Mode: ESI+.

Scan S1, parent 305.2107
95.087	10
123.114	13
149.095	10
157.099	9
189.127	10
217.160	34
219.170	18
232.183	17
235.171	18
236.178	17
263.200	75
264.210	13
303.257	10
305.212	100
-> Composition C19H29O3+; not identified further. Elutes at 357 s.

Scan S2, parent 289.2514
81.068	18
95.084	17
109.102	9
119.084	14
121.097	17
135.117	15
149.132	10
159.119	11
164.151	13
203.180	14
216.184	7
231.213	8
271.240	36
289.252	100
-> Composition C20H33O+; not identified further. Elutes at 358 s.

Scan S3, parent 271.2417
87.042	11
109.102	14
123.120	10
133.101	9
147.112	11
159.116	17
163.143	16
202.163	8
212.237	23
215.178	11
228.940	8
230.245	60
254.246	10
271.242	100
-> Composition C20H31+; not identified further. A better scan would help confirm this. Some main peaks are unassigned, so the spectrum may be mixed. Elutes at 358 s.

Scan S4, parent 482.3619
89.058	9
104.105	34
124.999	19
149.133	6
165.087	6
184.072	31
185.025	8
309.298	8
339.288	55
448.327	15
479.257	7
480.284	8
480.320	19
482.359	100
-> Composition C24H53NO6P+; not identified further. A better scan would help confirm this. Elutes at 358 s.

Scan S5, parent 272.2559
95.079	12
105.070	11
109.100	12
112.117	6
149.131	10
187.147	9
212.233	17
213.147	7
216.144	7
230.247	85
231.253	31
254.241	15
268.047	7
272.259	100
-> Unknown. Elutes at 359 s.

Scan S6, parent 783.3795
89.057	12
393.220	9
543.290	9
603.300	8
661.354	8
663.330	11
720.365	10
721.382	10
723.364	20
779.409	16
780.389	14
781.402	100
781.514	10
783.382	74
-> No annotation. Elutes at 361 s.

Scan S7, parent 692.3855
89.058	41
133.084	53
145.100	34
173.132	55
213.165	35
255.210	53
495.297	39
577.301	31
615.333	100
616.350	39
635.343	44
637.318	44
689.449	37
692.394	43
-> Best ion formula, uncertain: C33H58NO14+. A better scan would help confirm this. Elutes at 362 s.

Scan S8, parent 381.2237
83.013	4	C4H3O2+
134.109	4	C10H14+•
147.114	4
179.132	4
197.129	5
238.873	4
261.183	4
321.203	28	C17H30NaO4+ (loss of C2H4O2)
321.869	4
322.209	5
341.216	10
359.227	5
379.228	6
381.224	100	C19H34NaO6+ (precursor)
-> Best ion formula, uncertain: C19H34NaO6+. A better scan would help confirm this. Confidence 0.72. Elutes at 363 s.

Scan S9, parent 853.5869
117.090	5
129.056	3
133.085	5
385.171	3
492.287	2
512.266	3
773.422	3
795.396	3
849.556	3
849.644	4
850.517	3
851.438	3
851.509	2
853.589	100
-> Best ion formula, uncertain: C42H86NaO15+. Another ion of the same compound would help confirm this. Elutes at 363 s.

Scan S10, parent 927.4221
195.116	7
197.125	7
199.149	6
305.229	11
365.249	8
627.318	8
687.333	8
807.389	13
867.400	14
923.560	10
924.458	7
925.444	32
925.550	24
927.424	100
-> Best ion formula, uncertain: C43H68NaO20+. A better scan would help confirm this. Elutes at 364 s.

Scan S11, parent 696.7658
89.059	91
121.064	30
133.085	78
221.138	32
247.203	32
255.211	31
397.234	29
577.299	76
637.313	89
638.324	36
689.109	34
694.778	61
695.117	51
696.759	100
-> Fragments with one fitting formula: 89.059 C4H9O2+. Elutes at 365 s.

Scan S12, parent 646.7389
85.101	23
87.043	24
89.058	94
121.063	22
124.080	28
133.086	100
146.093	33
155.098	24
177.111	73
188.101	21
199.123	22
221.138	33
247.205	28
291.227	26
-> Fragments with one fitting formula: 85.101 C6H13+. Elutes at 366 s.

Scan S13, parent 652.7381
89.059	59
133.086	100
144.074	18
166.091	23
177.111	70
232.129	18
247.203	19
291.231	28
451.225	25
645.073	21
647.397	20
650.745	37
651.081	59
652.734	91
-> Fragments with one fitting formula: 133.086 C6H13O3+, 89.059 C4H9O2+. Elutes at 366 s.

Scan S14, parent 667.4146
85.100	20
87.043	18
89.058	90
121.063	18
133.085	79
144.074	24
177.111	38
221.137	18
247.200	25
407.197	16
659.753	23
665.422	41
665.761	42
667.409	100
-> Fragments with one fitting formula: 87.043 C4H7O2+, 85.100 C6H13+. Elutes at 366 s.

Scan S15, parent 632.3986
85.100	28	C6H13+
87.043	18	C4H7O2+
89.059	100	C4H9O2+
121.064	18	C8H9O+
133.085	80	C6H13O3+
155.098	17
165.090	18	C10H13O2+
177.112	67	C8H17O4+
199.125	22
221.137	32	C10H21O5+
247.203	18
265.166	18	C12H25O6+
291.233	29	C19H31O2+
451.229	17
-> Best ion formula, uncertain: C32H58NO11+. A better scan would help confirm this. Confidence 0.84. Elutes at 366 s.

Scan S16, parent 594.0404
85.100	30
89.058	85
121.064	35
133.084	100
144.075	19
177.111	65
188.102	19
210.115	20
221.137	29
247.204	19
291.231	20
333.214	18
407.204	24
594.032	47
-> Not annotated. Elutes at 367 s.

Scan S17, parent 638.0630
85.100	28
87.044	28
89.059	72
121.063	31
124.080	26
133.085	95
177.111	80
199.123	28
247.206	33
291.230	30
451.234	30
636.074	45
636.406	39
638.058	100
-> Fragments with one fitting formula: 89.059 C4H9O2+, 87.044 C4H7O2+. Elutes at 367 s.

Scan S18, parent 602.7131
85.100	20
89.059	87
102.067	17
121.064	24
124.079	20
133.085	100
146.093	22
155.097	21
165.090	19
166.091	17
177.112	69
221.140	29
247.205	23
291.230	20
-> Fragments with one fitting formula: 89.059 C4H9O2+. Elutes at 367 s.

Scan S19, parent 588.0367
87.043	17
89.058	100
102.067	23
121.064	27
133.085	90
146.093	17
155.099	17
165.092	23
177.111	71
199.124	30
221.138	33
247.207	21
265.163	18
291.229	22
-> Fragments with one fitting formula: 165.092 C10H13O2+, 87.043 C4H7O2+. Elutes at 367 s.

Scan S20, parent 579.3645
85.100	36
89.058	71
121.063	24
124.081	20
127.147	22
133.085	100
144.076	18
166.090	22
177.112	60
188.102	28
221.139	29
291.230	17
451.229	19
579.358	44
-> Fragments with one fitting formula: 144.076 C5H10N3O2+, 127.147 C9H19+. Elutes at 368 s.

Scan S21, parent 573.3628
80.053	21
85.099	24
87.043	23	C4H7O2+
89.058	87
102.067	20
121.064	33
124.081	24
127.147	22	C9H19+
133.085	100	C6H13O3+
155.099	21
165.091	21	C10H13O2+
177.112	81	C8H17O4+
221.137	33	C10H21O5+
291.231	23	C19H31O2+
-> Ion C30H53O10+, likely [M+H]+ of C30H52O10; structure open. Confidence 0.84. Elutes at 368 s.

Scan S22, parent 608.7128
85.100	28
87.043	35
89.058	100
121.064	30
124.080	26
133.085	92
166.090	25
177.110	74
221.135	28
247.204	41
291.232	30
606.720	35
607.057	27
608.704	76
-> Unassigned. Elutes at 368 s.

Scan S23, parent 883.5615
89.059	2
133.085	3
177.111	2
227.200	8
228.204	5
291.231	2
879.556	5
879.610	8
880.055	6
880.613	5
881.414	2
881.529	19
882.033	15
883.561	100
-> Best ion formula, uncertain: C42H84NaO17+. Elutes at 369 s.

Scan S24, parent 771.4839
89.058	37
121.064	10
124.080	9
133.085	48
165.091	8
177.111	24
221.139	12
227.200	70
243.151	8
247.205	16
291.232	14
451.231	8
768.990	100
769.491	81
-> Best ion formula, uncertain: C39H72NaO13+. A better scan would help confirm this. Elutes at 369 s.

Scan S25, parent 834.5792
87.043	2
89.058	9
133.085	14
177.111	4
227.200	100	C14H27O2+
228.203	14
291.232	3
817.552	4	C40H81O16+ (loss of NH3)
832.550	5
833.053	5
834.579	57	C40H84NO16+ (precursor)
-> [M+NH4]+ of C40H80O16; probably CCCCCCCCCCCC(=O)OCCOCCOCCOCCOCCOCCOCCOCCOCCOCCOCCOCCOCCOCCO or a near isomer. Likely class: Fatty Acyls. Confidence 0.76. Elutes at 370 s.
Chance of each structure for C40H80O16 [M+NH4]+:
0.76 CCCCCCCCCCCC(=O)OCCOCCOCCOCCOCCOCCOCCOCCOCCOCCOCCOCCOCCOCCO
0.24 something else

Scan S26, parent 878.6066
89.058	9
133.085	8	C6H13O3+
177.111	3
227.200	100	C14H27O2+
228.203	16
861.581	4
876.569	2
878.606	56	C42H88NO17+ (precursor)
-> [M+NH4]+ of C42H84O17; probably CCCCCCCCCCCC(=O)OCCOCCOCCOCCOCCOCCOCCOCCOCCOCCOCCOCCOCCOCCOCCO or a near isomer. Likely class: Fatty Acyls. Confidence 0.76. Elutes at 370 s.
Chance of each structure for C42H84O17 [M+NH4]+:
0.76 CCCCCCCCCCCC(=O)OCCOCCOCCOCCOCCOCCOCCOCCOCCOCCOCCOCCOCCOCCOCCO
0.24 something else

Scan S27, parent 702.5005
89.059	7	C4H9O2+
133.084	8
177.111	3
227.200	100	C14H27O2+
228.203	15
685.474	8	C34H69O13+ (loss of NH3)
686.478	3
702.500	52	C34H72NO13+ (precursor)
-> [M+NH4]+ of C34H68O13; probably CCCCCCCCCCCC(=O)OCCOCCOCCOCCOCCOCCOCCOCCOCCOCCOCCO or a near isomer. Likely class: Fatty Acyls. Confidence 0.76. Elutes at 371 s.
Chance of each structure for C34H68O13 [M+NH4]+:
0.76 CCCCCCCCCCCC(=O)OCCOCCOCCOCCOCCOCCOCCOCCOCCOCCOCCO
0.24 something else

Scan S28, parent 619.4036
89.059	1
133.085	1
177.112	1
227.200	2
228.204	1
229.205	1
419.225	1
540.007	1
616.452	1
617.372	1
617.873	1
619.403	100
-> [M+Na]+ of C30H60O11; a weak lead is CCCCCCCCCCCC(=O)OCCOCCOCCOCCOCCOCCOCCOCCOCCO or something close to it. Elutes at 372 s.

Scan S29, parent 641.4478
89.059	6	C4H9O2+
133.085	8	C6H13O3+
177.112	5	C8H17O4+
227.200	100	C14H27O2+
228.203	15
359.279	2
639.383	2
641.449	11	C32H65O12+ (precursor)
-> [M+H]+ of C32H64O12; probably CCCCCCCCCCCC(=O)OCCOCCOCCOCCOCCOCCOCCOCCOCCOCCO or a near isomer. Likely class: Fatty Acyls. Confidence 0.78. Elutes at 372 s.
Chance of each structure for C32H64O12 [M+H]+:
0.78 CCCCCCCCCCCC(=O)OCCOCCOCCOCCOCCOCCOCCOCCOCCOCCO
0.22 something else

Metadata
Organism or sample type: Homo sapiens
MS platform: maXis impact HD
Method: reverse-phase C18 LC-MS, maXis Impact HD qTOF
Extract: 90% ethanol-water
Material: stool (fecal swab)
Project: American Gut Phase 1 - Metabolomics
